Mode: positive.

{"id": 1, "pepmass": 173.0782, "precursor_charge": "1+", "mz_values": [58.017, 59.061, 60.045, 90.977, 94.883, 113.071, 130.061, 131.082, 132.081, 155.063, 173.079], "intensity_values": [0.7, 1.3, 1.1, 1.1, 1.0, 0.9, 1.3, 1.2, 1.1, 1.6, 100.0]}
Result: Tentative composition C6H14NaO4+. The call may need more than this one scan. It comes off at 760 s.

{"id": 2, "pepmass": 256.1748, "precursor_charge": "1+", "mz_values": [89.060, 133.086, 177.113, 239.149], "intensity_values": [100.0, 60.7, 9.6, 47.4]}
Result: Tentatively pentaethylene glycol, OCCOCCOCCOCCOCCO (C10H22O6, [M+NH4]+). Class: Organooxygen compounds. It comes off at 761 s.
Chance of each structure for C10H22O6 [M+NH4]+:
- pentaethylene glycol, OCCOCCOCCOCCOCCO, p=0.51
- none of these, p=0.49
Annotated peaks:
- m/z 239.149 C10H23O6+
- m/z 177.113 C8H17O4+
- m/z 133.086 C6H13O3+
- m/z 89.060 C4H9O2+

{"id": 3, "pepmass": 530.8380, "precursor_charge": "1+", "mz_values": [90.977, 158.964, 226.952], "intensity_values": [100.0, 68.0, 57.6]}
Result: Likely salt cluster ion: C5H9O12Cl2Na7K+. It comes off at 762 s.

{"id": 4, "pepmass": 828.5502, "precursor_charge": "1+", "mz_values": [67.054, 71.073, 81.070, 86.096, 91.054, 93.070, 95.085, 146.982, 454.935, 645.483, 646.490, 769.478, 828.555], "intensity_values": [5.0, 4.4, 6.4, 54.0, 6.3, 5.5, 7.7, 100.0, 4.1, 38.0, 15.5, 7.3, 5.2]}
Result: C46H80NNaO8P+; most likely C46H80NO8P as [M+Na]+. No structure assigned. Class: Glycerophospholipids. It comes off at 762 s.
Annotated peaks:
- m/z 828.555 C46H80NNaO8P+ (precursor)
- m/z 769.478 C43H71NaO8P+
- m/z 146.982 C2H5NaO4P+
- m/z 95.085 C7H11+
- m/z 93.070 C7H9+
- m/z 91.054 C7H7+
- m/z 86.096 C5H12N+
- m/z 81.070 C6H9+
- m/z 67.054 C5H7+

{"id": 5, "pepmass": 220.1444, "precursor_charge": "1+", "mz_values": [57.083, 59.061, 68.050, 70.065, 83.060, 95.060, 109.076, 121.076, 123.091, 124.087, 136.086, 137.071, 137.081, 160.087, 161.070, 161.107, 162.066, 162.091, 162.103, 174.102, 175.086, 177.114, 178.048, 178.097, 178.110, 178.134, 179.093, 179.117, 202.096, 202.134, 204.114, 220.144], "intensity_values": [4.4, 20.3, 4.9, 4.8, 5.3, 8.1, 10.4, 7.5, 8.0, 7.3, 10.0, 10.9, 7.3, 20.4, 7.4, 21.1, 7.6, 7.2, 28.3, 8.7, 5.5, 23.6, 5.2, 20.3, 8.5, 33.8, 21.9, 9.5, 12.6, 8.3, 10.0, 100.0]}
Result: C12H18N3O+; most likely C12H17N3O as [M+H]+. No structure assigned. A better scan would help confirm this. It comes off at 762 s.
Annotated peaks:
- m/z 220.144 C12H18N3O+ (precursor)
- m/z 204.114 C11H14N3O+
- m/z 202.134 C12H16N3+
- m/z 179.117 C10H15N2O+
- m/z 178.134 C10H16N3+
- m/z 178.110 C10H14N2O+•
- m/z 178.097 C9H12N3O+
- m/z 175.086 C10H11N2O+
- m/z 174.102 C10H12N3+
- m/z 162.103 C9H12N3+
- m/z 162.091 C10H12NO+
- m/z 162.066 C8H8N3O+
- m/z 161.107 C10H13N2+
- m/z 161.070 C9H9N2O+
- m/z 160.087 C9H10N3+
- m/z 137.071 C7H9N2O+
- m/z 136.086 C7H10N3+
- m/z 124.087 C6H10N3+
- m/z 123.091 C7H11N2+
- m/z 121.076 C7H9N2+
- m/z 109.076 C6H9N2+
- m/z 95.060 C5H7N2+
- m/z 83.060 C4H7N2+
- m/z 70.065 C4H8N+
- m/z 68.050 C4H6N+
- m/z 59.061 C2H7N2+

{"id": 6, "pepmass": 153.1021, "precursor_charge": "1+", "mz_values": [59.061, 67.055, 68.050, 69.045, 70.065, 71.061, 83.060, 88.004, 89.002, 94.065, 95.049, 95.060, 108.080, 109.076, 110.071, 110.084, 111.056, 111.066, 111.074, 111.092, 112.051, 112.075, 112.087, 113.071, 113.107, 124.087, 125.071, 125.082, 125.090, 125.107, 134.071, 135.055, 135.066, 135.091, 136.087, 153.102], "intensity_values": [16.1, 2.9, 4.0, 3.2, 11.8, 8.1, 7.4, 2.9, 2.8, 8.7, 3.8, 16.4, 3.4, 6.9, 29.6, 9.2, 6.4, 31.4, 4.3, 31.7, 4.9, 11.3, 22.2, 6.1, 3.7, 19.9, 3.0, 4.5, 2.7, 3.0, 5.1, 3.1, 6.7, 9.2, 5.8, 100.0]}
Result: Tentative composition C8H13N2O+. It comes off at 762 s.
Annotated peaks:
- m/z 153.102 C8H13N2O+ (precursor)
- m/z 135.091 C8H11N2+
- m/z 125.107 C7H13N2+
- m/z 125.071 C6H9N2O+
- m/z 113.071 C5H9N2O+
- m/z 112.075 C6H10NO+
- m/z 111.092 C6H11N2+
- m/z 111.056 C5H7N2O+
- m/z 109.076 C6H9N2+
- m/z 108.080 C7H10N+
- m/z 95.060 C5H7N2+
- m/z 95.049 C6H7O+
- m/z 94.065 C6H8N+
- m/z 83.060 C4H7N2+
- m/z 71.061 C3H7N2+
- m/z 70.065 C4H8N+
- m/z 69.045 C3H5N2+
- m/z 68.050 C4H6N+
- m/z 67.055 C5H7+
- m/z 59.061 C2H7N2+

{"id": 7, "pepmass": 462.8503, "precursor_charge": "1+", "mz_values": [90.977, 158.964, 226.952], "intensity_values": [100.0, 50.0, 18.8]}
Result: Likely salt cluster ion: C4H8O10Cl2Na6K+. It comes off at 763 s.

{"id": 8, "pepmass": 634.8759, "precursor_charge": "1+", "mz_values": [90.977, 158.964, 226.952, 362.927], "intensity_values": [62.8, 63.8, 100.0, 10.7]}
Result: Reads as inorganic or metal-containing ion. It comes off at 763 s.

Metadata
Acquired on: Q Exactive
Run details: run type: blank; method: Kinetex 1.3 um C18
Data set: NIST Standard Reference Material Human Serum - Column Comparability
Tags: GNPS, NIST, Serum, Chromatography
